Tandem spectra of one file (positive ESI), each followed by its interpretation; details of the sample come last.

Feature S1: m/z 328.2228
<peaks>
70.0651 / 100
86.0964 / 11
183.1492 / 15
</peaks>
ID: [M+H]+ of C16H29N3O4; a weak lead is CCC(C)C(NC(=O)C1CCCN1C(=O)C(N)C(C)C)C(=O)O or something close to it. (p = 0.52). Retention 172 s. Energy setting: 50.
Possible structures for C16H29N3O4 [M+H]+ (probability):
  Ile-Pro-Val, CCC(C)C(N)C(=O)N1CCCC1C(=O)NC(C(=O)O)C(C)C, p=0.28
  Leu-Pro-Val, CC(C)CC(N)C(=O)N1CCCC1C(=O)NC(C(=O)O)C(C)C, p=0.10
  CCC(C)C(NC(=O)C1CCCN1C(=O)C(N)C(C)C)C(=O)O, p=0.03
  none of these, p=0.59
Fragment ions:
  183.1492: C10H19N2O+
  86.0964: C5H12N+
  70.0651: C4H8N+

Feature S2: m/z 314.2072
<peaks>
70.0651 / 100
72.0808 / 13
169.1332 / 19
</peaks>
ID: [M+H]+ of C15H27N3O4; a weak lead is Pro-Val-Val, CC(C)C(NC(=O)C(NC(=O)C1CCCN1)C(C)C)C(=O)O or something close to it. (p = 0.67). Retention 173 s. Energy setting: 50.
Possible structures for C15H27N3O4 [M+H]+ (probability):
  Pro-Val-Val, CC(C)C(NC(=O)C(NC(=O)C1CCCN1)C(C)C)C(=O)O, p=0.67
  none of these, p=0.33
Fragment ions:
  169.1332: C9H17N2O+
  72.0808: C4H10N+
  70.0651: C4H8N+

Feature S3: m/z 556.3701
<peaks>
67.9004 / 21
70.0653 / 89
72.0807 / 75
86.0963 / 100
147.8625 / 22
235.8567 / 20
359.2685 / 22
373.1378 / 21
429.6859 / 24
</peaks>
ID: Best ion formula, uncertain: C27H50N5O7+. A better scan would help confirm this. (p = 0.70). Retention 173 s. Energy setting: 50.
Fragment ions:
  359.2685: C22H35N2O2+
  86.0963: C5H12N+
  72.0807: C4H10N+
  70.0653: C4H8N+

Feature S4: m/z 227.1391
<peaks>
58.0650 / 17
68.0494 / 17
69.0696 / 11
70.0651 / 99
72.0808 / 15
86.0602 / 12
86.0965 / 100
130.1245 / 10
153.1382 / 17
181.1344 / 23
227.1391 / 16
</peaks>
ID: Likely formula C11H18N2O3 ([M+H]+, ion C11H19N2O3+). Class: Carboxylic acids and derivatives. (p = 0.90). Retention 173 s. Energy setting: 50.
Possible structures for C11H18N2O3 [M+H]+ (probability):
  CCC(C)C1NC(=O)C2C(O)CCN2C1=O, p=0.08
  CCC(C)C1NC(=O)C2CCC(O)N2C1=O, p=0.05
  cyclo(2-Hydroxy-Pro-Leu), CC(C)CC1NC(=O)C2(O)CCCN2C1=O, p=0.04
  Staphyloamide A, CCC(C)C1NC(=O)C2(O)CCCN2C1=O, p=0.04
  CC(C)CC1NC(=O)C2C(O)CCN2C1=O, p=0.03
  none of these, p=0.76
Fragment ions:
  227.1391: C11H19N2O3+ (precursor)
  153.1382: C9H17N2+ loss of C2H2O3
  86.0965: C5H12N+
  86.0602: C4H8NO+
  72.0808: C4H10N+
  70.0651: C4H8N+
  69.0696: C5H9+
  68.0494: C4H6N+
  58.0650: C3H8N+

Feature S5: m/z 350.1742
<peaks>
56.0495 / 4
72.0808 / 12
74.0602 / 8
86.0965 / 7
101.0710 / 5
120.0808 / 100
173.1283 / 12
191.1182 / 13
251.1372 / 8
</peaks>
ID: Best ion formula, uncertain: C14H28N3O5S+. The call may need more than this one scan. (p = 0.53) The spectrum may be mixed. Retention 173 s. Energy setting: 50.
Possible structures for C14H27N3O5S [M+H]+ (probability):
  Thr-Val-Met, CSCCC(NC(=O)C(NC(=O)C(N)C(C)O)C(C)C)C(=O)O, p=0.28
  none of these, p=0.72
Fragment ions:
  191.1182: C11H15N2O+
  173.1283: C8H17N2O2+
  120.0808: C8H10N+
  101.0710: C4H9N2O+
  86.0965: C5H12N+
  74.0602: C3H8NO+
  72.0808: C4H10N+
  56.0495: C3H6N+

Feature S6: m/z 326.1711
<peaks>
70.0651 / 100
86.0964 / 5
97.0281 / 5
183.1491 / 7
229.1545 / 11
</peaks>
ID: Likely formula C15H23N3O5 ([M+H]+, ion C15H24N3O5+). (p = 0.77) The spectrum may be mixed. Retention 173 s. Energy setting: 50.
Possible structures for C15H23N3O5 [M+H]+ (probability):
  CC(C)C(NC(=O)C1CCCN1C(=O)C1CCC(=O)N1)C(=O)O (in silico), p=0.10
  none of these, p=0.90
Fragment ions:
  229.1545: C11H21N2O3+ loss of C4H3NO2
  183.1491: C10H19N2O+
  97.0281: C5H5O2+
  86.0964: C5H12N+
  70.0651: C4H8N+

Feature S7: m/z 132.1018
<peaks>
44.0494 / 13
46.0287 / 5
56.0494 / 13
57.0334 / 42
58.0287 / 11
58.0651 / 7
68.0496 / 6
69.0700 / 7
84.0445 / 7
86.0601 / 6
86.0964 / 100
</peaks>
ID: Likely Leucine, CC(C)CC(N)C(=O)O or a close isomer (C6H13NO2, [M+H]+). Class: Carboxylic acids and derivatives. (p = 0.83). Retention 173 s. Energy setting: 50.
Possible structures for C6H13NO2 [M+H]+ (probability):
  Leucine, CC(C)CC(N)C(=O)O, p=0.83
  none of these, p=0.17
Fragment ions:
  86.0964: C5H12N+ loss of CH2O2
  86.0601: C4H8NO+ loss of C2H6O
  84.0445: C4H6NO+ loss of C2H8O
  69.0700: C5H9+ loss of CH5NO2
  68.0496: C4H6N+ loss of C2H8O2
  58.0651: C3H8N+ loss of C3H6O2
  58.0287: C2H4NO+ loss of C4H10O
  57.0334: C3H5O+ loss of C3H9NO
  56.0494: C3H6N+ loss of C3H8O2
  46.0287: CH4NO+ loss of C5H10O
  44.0494: C2H6N+ loss of C4H8O2

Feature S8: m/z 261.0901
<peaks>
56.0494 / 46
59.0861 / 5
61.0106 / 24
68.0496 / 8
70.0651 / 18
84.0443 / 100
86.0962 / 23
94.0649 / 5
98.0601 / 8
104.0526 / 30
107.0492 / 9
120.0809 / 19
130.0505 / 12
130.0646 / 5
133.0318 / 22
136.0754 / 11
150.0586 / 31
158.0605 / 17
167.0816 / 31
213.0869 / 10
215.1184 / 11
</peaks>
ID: [M+H]+ of C10H16N2O4S; a weak lead is PyroGlu-Met, CSCCC(NC(=O)C1CCC(=O)N1)C(=O)O or something close to it. Class: Carboxylic acids and derivatives. (p = 0.61). Retention 173 s. Energy setting: 50.
Possible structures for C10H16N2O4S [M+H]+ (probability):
  PyroGlu-Met, CSCCC(NC(=O)C1CCC(=O)N1)C(=O)O, p=0.24
  none of these, p=0.76
Fragment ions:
  213.0869: C9H13N2O4+ loss of CH4S
  167.0816: C8H11N2O2+ loss of C2H6O2S
  158.0605: C10H8NO+
  150.0586: C5H12NO2S+
  136.0754: C8H10NO+
  133.0318: C5H9O2S+
  130.0646: C9H8N+
  130.0505: C5H8NO3+
  120.0809: C8H10N+
  107.0492: C7H7O+
  104.0526: C4H10NS+
  98.0601: C5H8NO+
  94.0649: C6H8N+
  86.0962: C5H12N+
  84.0443: C4H6NO+
  70.0651: C4H8N+
  68.0496: C4H6N+
  61.0106: C2H5S+
  59.0861: C4H11+
  56.0494: C3H6N+

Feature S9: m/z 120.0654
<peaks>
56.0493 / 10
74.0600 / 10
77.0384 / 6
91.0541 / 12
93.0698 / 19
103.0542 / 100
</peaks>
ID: Ion formula C4H10NO3+; adduct and structure open. The spectrum may be mixed. Retention 174 s. Energy setting: 50.

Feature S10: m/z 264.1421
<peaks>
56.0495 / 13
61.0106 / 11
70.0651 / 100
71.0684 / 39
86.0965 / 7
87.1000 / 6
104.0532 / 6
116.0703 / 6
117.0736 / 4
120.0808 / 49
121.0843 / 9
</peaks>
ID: [M+H]+ of C14H18N2O3; a weak lead is Prolylyphenylalanine, O=C(O)C(Cc1ccccc1)NC(=O)C1CCCN1 or something close to it. Class: Carboxylic acids and derivatives. The selected precursor is its M+1 isotope peak. (p = 0.63). Retention 174 s. Energy setting: 50.

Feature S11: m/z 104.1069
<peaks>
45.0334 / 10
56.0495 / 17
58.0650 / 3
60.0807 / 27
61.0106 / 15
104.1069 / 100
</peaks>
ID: Likely Choline, C[N+](C)(C)CCO (C5H14NO, [M]+). Class: Organonitrogen compounds. (p = 0.89). Retention 174 s. Energy setting: 50.
Possible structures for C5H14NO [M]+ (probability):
  Choline, C[N+](C)(C)CCO, p=0.89
  none of these, p=0.11
Fragment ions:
  104.1069: C5H14NO+ (precursor)
  60.0807: C3H10N+ protonated trimethylamine
  58.0650: C3H8N+ dimethyliminium
  56.0495: C3H6N+ loss of C2H8O
  45.0334: C2H5O+ loss of C3H9N

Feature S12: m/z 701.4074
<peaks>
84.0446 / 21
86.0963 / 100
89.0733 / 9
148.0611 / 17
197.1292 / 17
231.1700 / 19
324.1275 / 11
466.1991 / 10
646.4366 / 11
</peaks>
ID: Best ion formula, uncertain: C32H57N6O11+. (p = 0.66). Retention 174 s. Energy setting: 50.
Fragment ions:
  231.1700: C11H23N2O3+
  197.1292: C10H17N2O2+
  86.0963: C5H12N+
  84.0446: C4H6NO+

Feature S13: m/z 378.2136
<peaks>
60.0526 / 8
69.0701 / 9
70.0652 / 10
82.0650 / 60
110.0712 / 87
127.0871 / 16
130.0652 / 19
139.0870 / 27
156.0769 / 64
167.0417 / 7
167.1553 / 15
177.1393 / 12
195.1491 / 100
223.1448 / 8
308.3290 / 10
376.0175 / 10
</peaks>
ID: Low-mass fragments fit 156.0769 C6H10N3O2+, 130.0652 C9H8N+, 110.0712 C5H8N3+, 82.0650 C5H8N+, 70.0652 C4H8N+, 69.0701 C5H9+. Often a marker: 130.0652 (indole methylene), 110.0712 (histidine immonium); isomers are possible. Ranked ion formulas (unconfirmed): C18H28N5O4+ (score 0.19, explains 60%). Retention 174 s. Energy setting: 50.

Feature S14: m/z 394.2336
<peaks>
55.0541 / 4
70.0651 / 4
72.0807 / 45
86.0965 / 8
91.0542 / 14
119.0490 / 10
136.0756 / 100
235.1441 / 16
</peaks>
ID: [M+H]+ of C20H31N3O5; a weak lead is Tyr-Val-Leu, CC(C)CC(NC(=O)C(NC(=O)C(N)Cc1ccc(O)cc1)C(C)C)C(=O)O or something close to it. (p = 0.52). Retention 174 s. Energy setting: 50.
Possible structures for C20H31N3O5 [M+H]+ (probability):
  Tyr-Val-Leu, CC(C)CC(NC(=O)C(NC(=O)C(N)Cc1ccc(O)cc1)C(C)C)C(=O)O, p=0.25
  Tyr-Val-Ile, CCC(C)C(NC(=O)C(NC(=O)C(N)Cc1ccc(O)cc1)C(C)C)C(=O)O, p=0.07
  none of these, p=0.68
Fragment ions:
  235.1441: C13H19N2O2+
  136.0756: C8H10NO+
  119.0490: C8H7O+
  91.0542: C7H7+
  86.0965: C5H12N+
  72.0807: C4H10N+
  70.0651: C4H8N+
  55.0541: C4H7+

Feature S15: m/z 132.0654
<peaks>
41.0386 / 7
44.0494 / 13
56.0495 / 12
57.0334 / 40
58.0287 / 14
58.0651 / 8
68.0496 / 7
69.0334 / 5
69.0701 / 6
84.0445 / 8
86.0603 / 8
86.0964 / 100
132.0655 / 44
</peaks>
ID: Ion formula C5H10NO3+; adduct and structure open. The spectrum may be mixed. Retention 174 s. Energy setting: 50.

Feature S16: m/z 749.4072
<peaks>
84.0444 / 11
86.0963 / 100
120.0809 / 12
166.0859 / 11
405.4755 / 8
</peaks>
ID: Likely formula C36H56N6O11 ([M+H]+, ion C36H57N6O11+). A better scan would help confirm this. (p = 0.73). Retention 174 s. Energy setting: 50.
Fragment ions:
  166.0859: C9H12NO2+
  120.0809: C8H10N+
  86.0963: C5H12N+
  84.0444: C4H6NO+

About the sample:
Organism or sample type: Escherichia coli
Mass spectrometer: Thermo Orbitrap Exploris 240
Time: 0 h
Dose: 4x MIC
Strain: clinical isolate
Material: culture supernatant
Project: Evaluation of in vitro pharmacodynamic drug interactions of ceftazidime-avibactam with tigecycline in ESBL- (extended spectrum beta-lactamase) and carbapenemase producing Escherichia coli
